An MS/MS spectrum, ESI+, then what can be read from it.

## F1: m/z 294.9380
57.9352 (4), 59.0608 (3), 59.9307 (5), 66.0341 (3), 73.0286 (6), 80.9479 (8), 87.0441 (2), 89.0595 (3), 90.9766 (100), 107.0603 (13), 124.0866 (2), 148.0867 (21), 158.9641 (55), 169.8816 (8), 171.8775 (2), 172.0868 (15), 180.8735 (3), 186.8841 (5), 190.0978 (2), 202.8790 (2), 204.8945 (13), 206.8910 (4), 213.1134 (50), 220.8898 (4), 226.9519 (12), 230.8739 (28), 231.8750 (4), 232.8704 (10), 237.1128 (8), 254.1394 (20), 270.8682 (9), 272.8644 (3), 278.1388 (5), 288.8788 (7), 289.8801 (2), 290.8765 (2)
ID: Likely inorganic or metal-containing ion. It comes off at 8.2 min.

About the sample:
Source given for the study: environmental samples
Mass spectrometer: Q Exactive
Preparation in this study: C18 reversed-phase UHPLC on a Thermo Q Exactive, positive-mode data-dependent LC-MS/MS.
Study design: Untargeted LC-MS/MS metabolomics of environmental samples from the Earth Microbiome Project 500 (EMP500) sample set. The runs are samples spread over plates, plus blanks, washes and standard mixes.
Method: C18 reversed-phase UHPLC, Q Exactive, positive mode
Title: EMP 500 Metabolomics
Repository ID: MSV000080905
